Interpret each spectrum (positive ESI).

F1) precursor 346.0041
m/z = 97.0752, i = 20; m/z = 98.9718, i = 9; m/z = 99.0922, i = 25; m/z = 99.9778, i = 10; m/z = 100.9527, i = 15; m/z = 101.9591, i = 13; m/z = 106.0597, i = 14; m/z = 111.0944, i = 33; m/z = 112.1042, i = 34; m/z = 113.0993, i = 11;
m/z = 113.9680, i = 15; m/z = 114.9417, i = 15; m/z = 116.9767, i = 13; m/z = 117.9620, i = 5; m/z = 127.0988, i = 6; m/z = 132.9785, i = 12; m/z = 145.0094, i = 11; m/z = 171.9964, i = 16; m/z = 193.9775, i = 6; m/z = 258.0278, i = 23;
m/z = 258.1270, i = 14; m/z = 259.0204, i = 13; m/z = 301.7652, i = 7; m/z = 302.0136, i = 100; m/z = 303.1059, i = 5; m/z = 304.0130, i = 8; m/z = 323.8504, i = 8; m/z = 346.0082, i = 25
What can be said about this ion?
Precursor loses CO2 to 302.0136. Small ions: 99.0922 C5H11N2+, 97.0752 C5H9N2+. Retention 1 s.

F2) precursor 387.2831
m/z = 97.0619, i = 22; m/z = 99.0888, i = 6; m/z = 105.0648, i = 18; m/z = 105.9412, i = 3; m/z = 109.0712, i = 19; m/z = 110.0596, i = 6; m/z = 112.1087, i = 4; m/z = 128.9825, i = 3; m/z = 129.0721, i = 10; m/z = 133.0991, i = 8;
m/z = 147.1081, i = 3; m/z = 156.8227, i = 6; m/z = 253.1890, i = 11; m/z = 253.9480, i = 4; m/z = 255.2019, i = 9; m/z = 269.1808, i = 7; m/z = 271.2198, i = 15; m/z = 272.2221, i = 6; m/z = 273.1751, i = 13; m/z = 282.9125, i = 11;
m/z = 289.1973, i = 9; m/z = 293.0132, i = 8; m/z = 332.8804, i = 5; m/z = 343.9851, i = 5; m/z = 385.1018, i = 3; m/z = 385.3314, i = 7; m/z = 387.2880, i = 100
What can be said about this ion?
Ion formula probably C25H39O3+. This scan alone may not settle the call. Much of the strong signal is not assigned to this ion. Retention 2 s.

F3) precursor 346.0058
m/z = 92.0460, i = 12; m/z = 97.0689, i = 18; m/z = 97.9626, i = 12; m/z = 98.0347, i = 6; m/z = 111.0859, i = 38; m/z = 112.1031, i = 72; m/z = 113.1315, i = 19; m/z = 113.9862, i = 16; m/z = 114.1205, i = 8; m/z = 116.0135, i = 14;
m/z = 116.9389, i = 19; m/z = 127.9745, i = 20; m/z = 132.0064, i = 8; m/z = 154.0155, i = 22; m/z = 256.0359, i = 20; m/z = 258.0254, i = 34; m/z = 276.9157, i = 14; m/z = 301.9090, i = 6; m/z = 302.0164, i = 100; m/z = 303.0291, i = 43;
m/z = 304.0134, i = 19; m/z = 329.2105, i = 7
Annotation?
Precursor loses CO2 to 302.0164. Small ions: 113.1315 C8H17+. Retention 12 s.

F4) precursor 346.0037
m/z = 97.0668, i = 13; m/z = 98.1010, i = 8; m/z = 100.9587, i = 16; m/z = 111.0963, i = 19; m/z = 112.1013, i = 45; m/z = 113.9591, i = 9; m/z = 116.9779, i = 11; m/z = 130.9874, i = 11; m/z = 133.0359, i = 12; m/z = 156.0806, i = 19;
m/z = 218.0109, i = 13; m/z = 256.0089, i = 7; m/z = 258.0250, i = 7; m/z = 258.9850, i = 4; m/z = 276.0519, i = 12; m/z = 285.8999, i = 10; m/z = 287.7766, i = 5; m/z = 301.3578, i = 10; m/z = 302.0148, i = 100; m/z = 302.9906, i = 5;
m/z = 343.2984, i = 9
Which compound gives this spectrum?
Precursor loses CO2 to 302.0148. Retention 16 s.

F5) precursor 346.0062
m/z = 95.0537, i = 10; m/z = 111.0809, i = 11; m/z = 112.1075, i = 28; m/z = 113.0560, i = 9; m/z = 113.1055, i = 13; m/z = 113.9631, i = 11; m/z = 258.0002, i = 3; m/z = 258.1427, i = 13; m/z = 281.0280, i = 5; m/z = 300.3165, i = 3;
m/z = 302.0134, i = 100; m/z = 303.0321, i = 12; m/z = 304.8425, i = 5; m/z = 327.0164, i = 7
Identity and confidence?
Small ions: 113.1055 C6H13N2+, 111.0809 C7H11O+. Retention 17 s.

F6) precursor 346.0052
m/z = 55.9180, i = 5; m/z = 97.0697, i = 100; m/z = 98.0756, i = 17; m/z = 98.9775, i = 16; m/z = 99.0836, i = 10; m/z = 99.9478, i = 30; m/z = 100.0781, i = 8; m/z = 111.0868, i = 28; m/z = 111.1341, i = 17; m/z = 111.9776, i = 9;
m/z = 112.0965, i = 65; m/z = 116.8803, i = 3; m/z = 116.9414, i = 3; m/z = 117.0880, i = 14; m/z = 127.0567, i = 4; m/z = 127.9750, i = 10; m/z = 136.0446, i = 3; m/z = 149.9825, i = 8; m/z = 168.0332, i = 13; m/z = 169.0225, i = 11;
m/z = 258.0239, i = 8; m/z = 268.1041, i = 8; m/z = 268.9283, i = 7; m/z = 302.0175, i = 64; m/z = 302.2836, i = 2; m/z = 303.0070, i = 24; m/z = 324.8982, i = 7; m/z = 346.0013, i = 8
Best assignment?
Precursor loses CO2 to 302.0175. Small ions: 169.0225 C6H5N2O4+. Retention 19 s.

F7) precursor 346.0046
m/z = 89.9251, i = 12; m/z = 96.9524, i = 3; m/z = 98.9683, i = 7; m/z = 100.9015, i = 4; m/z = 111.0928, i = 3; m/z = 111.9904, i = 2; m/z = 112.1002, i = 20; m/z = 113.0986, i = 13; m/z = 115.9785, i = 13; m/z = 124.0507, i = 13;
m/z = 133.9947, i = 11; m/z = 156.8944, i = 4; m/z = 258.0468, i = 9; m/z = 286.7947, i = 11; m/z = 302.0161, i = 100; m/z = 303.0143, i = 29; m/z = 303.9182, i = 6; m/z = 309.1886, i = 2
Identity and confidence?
Precursor loses CO2 to 302.0161. Tentative formulas, best first: C12H13ClN3O3S2+ (score 0.11, explains 50%). Retention 29 s.

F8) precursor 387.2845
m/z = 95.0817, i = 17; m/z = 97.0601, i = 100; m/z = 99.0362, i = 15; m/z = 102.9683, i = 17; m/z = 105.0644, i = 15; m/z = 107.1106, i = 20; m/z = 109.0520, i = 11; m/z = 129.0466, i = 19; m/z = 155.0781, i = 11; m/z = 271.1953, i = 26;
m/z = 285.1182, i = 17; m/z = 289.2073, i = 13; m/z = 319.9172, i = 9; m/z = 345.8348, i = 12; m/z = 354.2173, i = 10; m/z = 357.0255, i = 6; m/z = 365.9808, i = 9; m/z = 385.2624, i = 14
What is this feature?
Ion formula probably C25H39O3+. This scan alone may not settle the call. Much of the strong signal is not assigned to this ion. Retention 37 s.

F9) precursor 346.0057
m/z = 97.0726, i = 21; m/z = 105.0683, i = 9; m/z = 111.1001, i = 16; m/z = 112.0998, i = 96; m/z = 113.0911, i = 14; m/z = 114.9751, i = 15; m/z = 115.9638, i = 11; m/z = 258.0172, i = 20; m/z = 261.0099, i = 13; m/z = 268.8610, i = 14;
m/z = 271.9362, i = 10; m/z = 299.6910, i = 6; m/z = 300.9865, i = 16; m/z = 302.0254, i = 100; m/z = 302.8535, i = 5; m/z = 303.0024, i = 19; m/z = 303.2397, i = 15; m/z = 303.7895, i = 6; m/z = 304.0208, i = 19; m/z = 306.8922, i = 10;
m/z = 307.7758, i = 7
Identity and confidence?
Precursor loses HNCO to 303.0024, CH3NO to 300.9865. Retention 38 s.

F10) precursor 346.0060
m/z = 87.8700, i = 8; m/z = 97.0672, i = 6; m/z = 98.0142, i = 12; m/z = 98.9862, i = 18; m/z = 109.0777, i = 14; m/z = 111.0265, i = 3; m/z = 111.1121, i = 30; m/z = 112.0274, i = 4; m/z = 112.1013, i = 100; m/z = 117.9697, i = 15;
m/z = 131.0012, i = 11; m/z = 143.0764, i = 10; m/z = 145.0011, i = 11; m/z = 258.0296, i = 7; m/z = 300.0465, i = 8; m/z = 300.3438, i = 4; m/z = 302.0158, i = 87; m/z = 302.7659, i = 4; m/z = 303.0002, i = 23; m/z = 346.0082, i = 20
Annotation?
Precursor loses HNCO to 303.0002, CO2 to 302.0158. Retention 39 s.

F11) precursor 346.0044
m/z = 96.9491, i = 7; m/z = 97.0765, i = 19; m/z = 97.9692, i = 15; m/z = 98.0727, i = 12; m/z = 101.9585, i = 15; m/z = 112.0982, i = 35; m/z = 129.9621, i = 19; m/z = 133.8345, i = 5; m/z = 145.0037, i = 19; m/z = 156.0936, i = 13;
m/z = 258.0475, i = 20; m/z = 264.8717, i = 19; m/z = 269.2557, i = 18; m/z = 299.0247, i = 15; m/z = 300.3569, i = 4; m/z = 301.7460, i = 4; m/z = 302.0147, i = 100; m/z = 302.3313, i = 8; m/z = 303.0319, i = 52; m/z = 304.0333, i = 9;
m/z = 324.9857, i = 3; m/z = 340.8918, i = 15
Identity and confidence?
Precursor loses CO2 to 302.0147. Small ions: 97.0765 C5H9N2+. Retention 46 s.

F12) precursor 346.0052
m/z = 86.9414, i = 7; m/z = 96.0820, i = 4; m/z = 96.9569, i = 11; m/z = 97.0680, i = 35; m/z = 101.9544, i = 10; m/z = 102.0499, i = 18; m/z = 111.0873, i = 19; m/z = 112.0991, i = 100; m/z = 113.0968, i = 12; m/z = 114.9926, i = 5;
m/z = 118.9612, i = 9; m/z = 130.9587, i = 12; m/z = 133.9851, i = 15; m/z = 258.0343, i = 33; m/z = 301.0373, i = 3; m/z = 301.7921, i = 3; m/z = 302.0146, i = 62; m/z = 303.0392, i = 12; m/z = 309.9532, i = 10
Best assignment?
Precursor loses CO2 to 302.0146. Small ions: 113.0968 C7H13O+. Retention 54 s.

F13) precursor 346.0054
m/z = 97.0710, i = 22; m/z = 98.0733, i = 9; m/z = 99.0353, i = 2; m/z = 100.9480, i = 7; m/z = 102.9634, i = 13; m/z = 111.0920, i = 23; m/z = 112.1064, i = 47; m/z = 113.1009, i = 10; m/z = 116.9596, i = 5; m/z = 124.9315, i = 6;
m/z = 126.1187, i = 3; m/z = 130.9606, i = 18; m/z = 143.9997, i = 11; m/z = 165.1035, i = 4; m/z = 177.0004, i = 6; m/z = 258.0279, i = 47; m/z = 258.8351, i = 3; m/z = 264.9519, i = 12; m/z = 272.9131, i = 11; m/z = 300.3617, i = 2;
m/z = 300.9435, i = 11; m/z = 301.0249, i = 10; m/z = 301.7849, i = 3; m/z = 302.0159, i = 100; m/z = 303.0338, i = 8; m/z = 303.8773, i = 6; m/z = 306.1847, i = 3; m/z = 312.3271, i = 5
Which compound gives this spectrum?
Precursor loses CO2 to 302.0159. Small ions: 111.0920 C6H11N2+. Retention 56 s.

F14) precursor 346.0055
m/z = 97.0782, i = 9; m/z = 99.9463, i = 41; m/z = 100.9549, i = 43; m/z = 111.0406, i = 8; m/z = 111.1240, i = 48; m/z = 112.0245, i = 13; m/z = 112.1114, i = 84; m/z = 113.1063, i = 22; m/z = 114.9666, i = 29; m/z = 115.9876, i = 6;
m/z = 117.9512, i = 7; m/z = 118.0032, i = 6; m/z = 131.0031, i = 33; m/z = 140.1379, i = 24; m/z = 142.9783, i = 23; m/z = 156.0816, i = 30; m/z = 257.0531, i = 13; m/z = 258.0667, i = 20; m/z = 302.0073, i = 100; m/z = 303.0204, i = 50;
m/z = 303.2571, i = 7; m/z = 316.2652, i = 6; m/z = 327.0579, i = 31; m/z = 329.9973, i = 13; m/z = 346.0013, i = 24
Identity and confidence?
Small ions: 113.1063 C6H13N2+, 112.1114 C7H14N+. Retention 60 s.

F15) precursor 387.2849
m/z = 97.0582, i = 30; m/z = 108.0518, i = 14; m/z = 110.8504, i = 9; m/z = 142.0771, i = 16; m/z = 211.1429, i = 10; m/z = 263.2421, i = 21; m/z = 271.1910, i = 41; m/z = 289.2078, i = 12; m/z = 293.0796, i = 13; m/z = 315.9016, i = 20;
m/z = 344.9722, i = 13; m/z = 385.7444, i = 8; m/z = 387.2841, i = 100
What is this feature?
Ion formula probably C25H39O3+. This scan alone may not settle the call. Much of the strong signal is not assigned to this ion. Retention 64 s.

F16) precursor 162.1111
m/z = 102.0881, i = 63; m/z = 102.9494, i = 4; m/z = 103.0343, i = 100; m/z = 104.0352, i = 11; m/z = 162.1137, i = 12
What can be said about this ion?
Ion formula probably C7H16NO3+. This scan alone may not settle the call. Much of the strong signal is not assigned to this ion. Retention 90 s.

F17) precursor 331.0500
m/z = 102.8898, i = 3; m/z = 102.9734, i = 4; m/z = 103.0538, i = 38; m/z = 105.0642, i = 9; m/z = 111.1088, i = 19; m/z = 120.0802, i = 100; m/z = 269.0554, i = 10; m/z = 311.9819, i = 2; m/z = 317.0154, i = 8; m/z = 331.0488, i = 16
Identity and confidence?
Small ions: 120.0802 C8H10N+, 105.0642 C3H9N2O2+, 103.0538 C8H7+. Often a marker: 120.0802 (phenylalanine immonium); isomers are possible. Retention 129 s.

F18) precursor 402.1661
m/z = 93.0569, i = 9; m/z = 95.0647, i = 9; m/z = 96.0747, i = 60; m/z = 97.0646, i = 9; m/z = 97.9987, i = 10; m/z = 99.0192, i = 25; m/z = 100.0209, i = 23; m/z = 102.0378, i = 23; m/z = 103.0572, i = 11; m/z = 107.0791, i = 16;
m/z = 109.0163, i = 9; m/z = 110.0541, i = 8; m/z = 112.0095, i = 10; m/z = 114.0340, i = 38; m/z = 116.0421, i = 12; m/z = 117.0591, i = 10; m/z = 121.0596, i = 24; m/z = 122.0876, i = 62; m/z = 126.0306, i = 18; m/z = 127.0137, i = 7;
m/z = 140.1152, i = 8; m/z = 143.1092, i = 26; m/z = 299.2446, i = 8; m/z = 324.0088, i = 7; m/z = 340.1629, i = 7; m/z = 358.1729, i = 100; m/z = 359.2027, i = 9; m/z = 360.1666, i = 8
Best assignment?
No annotation. Retention 134 s.

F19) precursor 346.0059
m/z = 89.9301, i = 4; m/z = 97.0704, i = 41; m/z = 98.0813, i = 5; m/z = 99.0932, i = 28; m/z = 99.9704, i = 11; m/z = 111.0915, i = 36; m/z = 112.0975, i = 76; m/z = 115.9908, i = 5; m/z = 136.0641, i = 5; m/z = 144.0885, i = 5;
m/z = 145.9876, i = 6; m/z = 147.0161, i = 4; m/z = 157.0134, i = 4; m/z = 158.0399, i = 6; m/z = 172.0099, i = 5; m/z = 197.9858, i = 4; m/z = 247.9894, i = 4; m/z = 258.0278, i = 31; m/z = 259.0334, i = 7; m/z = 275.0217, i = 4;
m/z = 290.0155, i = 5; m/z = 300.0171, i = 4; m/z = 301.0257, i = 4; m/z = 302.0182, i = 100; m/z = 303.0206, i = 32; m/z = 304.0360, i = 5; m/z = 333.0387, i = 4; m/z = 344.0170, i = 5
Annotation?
Precursor loses CO2 to 302.0182. Small ions: 111.0915 C6H11N2+. Retention 137 s.

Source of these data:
Organism or sample type: Homo sapiens
Acquired on: micrOTOF-Q II
Study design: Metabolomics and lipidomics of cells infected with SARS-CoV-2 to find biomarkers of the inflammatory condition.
Method: HPLC-MS, micrOTOF-Q II
Study: Study on the metabolomics and lipidomics approach of cells infected by SARS-CoV-2 virus (Brazil)
Tags: mass spectrometry, metabolomics, lipidomics, SARS-CoV-2
